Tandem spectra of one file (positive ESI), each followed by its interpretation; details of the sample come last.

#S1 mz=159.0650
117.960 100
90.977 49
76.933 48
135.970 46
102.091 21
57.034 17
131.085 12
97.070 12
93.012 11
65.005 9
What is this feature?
Reads as inorganic or metal-containing ion. This scan alone may not settle the call. (p = 0.78). tR 5.7 min.

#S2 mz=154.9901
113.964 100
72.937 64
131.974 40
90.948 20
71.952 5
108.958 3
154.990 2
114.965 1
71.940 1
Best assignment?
Reads as inorganic or metal-containing ion. (p = 0.80). tR 5.7 min.

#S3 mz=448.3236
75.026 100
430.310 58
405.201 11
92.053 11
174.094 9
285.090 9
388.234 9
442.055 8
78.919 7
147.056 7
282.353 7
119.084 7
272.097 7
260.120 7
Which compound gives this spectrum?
Best ion formula, uncertain: C27H46NO2S+. Another ion of the same compound would help confirm this. (p = 0.76). tR 5.6 min.
Annotated peaks: 174.094 C8H16NOS+; 92.053 C3H10NS+; 75.026 C3H7S+

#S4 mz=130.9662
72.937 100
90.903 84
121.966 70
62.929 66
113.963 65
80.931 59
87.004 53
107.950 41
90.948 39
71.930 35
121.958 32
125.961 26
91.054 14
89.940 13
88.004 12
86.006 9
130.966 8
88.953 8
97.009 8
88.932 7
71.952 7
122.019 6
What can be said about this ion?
Reads as inorganic or metal-containing ion. (p = 0.80). tR 5.8 min.

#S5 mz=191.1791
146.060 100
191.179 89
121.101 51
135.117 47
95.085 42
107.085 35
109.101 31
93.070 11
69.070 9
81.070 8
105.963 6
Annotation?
The ion is C14H23+. (p = 1.00). tR 5.9 min.
Annotated peaks: 191.179 C14H23+ (precursor); 135.117 C10H15+ (C4H8 lost); 121.101 C9H13+ (C5H10 lost); 109.101 C8H13+ (C6H10 lost); 107.085 C8H11+ (C6H12 lost); 95.085 C7H11+ (C7H12 lost); 93.070 C7H9+ (C7H14 lost); 81.070 C6H9+ (C8H14 lost); 69.070 C5H9+ (C9H14 lost)

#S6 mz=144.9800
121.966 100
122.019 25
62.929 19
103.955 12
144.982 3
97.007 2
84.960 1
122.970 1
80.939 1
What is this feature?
Reads as inorganic or metal-containing ion. (p = 0.80). tR 5.9 min.

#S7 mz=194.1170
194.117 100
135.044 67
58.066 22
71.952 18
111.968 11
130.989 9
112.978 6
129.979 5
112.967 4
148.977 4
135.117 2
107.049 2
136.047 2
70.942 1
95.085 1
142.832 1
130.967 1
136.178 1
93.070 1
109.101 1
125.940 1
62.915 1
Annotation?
Ion C11H16NO2+, likely [M]+ of C11H16NO2; structure open. (p = 0.81). tR 5.4 min.
Annotated peaks: 194.117 C11H16NO2+ (precursor); 135.044 C8H7O2+ (C3H9N lost); 58.066 C3H8N+ (C8H8O2 lost)
Ranked candidates for C11H16NO2 [M]+: 48% (4-carboxyphenyl)methyl-trimethylazanium, C[N+](C)(C)Cc1ccc(C(=O)O)cc1; 3% (3-carboxyphenyl)methyl-trimethylazanium, C[N+](C)(C)Cc1cccc(C(=O)O)c1; 49% something else

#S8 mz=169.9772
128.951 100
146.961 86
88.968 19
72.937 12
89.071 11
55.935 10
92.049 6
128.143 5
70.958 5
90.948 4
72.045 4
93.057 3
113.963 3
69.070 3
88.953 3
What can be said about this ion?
Reads as inorganic or metal-containing ion. (p = 0.80). tR 6.1 min.

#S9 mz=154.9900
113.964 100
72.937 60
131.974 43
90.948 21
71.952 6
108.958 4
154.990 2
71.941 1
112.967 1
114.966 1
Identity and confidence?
Reads as inorganic or metal-containing ion. (p = 0.80). tR 6.2 min.

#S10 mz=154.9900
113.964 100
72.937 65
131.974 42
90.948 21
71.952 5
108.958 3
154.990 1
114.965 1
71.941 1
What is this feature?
Reads as inorganic or metal-containing ion. (p = 0.80). tR 5.3 min.

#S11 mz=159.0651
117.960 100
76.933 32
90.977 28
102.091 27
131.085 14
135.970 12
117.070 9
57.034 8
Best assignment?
Reads as inorganic or metal-containing ion. This scan alone may not settle the call. (p = 0.78). tR 6.0 min.

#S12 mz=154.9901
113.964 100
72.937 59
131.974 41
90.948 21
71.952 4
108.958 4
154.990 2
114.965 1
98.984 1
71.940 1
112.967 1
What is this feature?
Reads as inorganic or metal-containing ion. (p = 0.80). tR 5.9 min.

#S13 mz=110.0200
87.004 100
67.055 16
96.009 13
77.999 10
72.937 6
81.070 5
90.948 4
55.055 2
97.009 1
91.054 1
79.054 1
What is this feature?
Reads as magnesium adduct ion (MgC2H4N3O+). This scan alone may not settle the call. (p = 0.90). tR 5.4 min.

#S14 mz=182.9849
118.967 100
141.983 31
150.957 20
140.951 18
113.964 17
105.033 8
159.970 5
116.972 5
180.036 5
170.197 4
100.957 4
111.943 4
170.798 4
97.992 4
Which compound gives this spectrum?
Reads as inorganic or metal-containing ion. (p = 0.80). tR 6.2 min.

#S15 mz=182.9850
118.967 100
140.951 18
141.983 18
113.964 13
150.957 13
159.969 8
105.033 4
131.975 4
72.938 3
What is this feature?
Reads as inorganic or metal-containing ion. (p = 0.80). tR 5.9 min.

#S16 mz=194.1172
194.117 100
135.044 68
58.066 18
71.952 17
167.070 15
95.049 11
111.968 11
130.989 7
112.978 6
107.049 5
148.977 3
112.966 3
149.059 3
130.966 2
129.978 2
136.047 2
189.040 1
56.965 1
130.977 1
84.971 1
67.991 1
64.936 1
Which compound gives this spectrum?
Ion C11H16NO2+, likely [M]+ of C11H16NO2; structure open. (p = 0.79). tR 5.6 min.
Annotated peaks: 194.117 C11H16NO2+ (precursor); 149.059 C9H9O2+ (C2H7N lost); 135.044 C8H7O2+ (C3H9N lost); 107.049 C7H7O+ (C4H9NO lost); 95.049 C6H7O+ (C5H9NO lost); 58.066 C3H8N+ (C8H8O2 lost)
Ranked candidates for C11H16NO2 [M]+: 48% (4-carboxyphenyl)methyl-trimethylazanium, C[N+](C)(C)Cc1ccc(C(=O)O)cc1; 3% (3-carboxyphenyl)methyl-trimethylazanium, C[N+](C)(C)Cc1cccc(C(=O)O)c1; 49% something else

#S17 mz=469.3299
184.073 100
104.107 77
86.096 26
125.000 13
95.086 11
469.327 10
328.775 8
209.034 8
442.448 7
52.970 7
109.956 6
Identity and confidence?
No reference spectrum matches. No confident formula. By mass alone: 104.107 C5H14NO+, 95.086 C7H11+, 86.096 C5H12N+. tR 5.6 min.

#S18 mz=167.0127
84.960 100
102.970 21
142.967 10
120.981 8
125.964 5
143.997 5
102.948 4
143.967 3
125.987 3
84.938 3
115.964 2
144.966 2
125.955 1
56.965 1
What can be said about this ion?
Reads as inorganic or metal-containing ion. (p = 0.80). tR 6.2 min.

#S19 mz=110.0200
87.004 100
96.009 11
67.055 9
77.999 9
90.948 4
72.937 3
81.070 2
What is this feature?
Reads as magnesium adduct ion (MgC2H4N3O+). This scan alone may not settle the call. (p = 0.90). tR 5.6 min.

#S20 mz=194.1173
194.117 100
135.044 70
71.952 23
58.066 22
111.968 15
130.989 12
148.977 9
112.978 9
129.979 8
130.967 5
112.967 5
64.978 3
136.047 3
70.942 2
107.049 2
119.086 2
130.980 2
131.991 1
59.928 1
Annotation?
Ion C11H16NO2+, likely [M]+ of C11H16NO2; structure open. (p = 0.81). tR 5.9 min.
Annotated peaks: 194.117 C11H16NO2+ (precursor); 135.044 C8H7O2+ (C3H9N lost); 58.066 C3H8N+ (C8H8O2 lost)
Ranked candidates for C11H16NO2 [M]+: 48% (4-carboxyphenyl)methyl-trimethylazanium, C[N+](C)(C)Cc1ccc(C(=O)O)cc1; 3% (3-carboxyphenyl)methyl-trimethylazanium, C[N+](C)(C)Cc1cccc(C(=O)O)c1; 49% something else

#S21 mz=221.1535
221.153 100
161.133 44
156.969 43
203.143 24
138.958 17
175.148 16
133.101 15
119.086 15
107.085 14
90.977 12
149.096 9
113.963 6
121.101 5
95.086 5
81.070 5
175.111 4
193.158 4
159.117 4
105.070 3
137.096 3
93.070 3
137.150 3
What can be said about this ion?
Ion C14H21O2+, likely [M+H]+ of C14H20O2; structure open. (p = 0.88). tR 5.3 min.
Annotated peaks: 221.153 C14H21O2+ (precursor); 203.143 C14H19O+ (H2O lost); 193.158 C13H21O+ (CO lost); 175.148 C13H19+ (CH2O2 lost); 175.111 C12H15O+ (C2H6O lost); 161.133 C12H17+ (C2H4O2 lost); 159.117 C12H15+ (C2H6O2 lost); 149.096 C10H13O+ (C4H8O lost); 137.096 C9H13O+ (C5H8O lost); 133.101 C10H13+ (C4H8O2 lost); 121.101 C9H13+ (C5H8O2 lost); 119.086 C9H11+ (C5H10O2 lost); 107.085 C8H11+ (C6H10O2 lost); 105.070 C8H9+ (C6H12O2 lost); 95.086 C7H11+ (C7H10O2 lost); 93.070 C7H9+ (C7H12O2 lost); 81.070 C6H9+ (C8H12O2 lost)
Ranked candidates for C14H20O2 [M+H]+: 10% C=C1CCCC2(C)CC3OC(=O)CC3CC12; 90% something else

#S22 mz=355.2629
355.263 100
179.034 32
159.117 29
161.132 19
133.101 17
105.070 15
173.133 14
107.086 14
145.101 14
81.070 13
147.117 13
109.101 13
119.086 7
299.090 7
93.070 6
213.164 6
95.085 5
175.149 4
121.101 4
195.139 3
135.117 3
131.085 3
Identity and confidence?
The ion is C24H35O2+. (p = 0.93). tR 6.1 min.
Annotated peaks: 355.263 C24H35O2+ (precursor); 213.164 C16H21+ (C8H14O2 lost); 195.139 C12H19O2+ (C12H16 lost); 175.149 C13H19+ (C11H16O2 lost); 173.133 C13H17+ (C11H18O2 lost); 161.132 C12H17+ (C12H18O2 lost); 159.117 C12H15+ (C12H20O2 lost); 147.117 C11H15+; 145.101 C11H13+; 135.117 C10H15+; 133.101 C10H13+; 131.085 C10H11+; 121.101 C9H13+; 119.086 C9H11+; 109.101 C8H13+; 107.086 C8H11+; 105.070 C8H9+; 95.085 C7H11+; 93.070 C7H9+; 81.070 C6H9+

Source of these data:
Organism or sample type: Rattus
Mass spectrometer: Q Exactive
Study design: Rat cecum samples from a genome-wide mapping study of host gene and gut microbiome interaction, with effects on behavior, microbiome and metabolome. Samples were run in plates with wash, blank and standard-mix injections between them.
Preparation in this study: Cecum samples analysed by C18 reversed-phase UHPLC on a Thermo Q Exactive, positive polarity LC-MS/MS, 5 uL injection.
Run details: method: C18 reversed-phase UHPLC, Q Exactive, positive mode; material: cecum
Study: SEED - Rat Cecum
Repository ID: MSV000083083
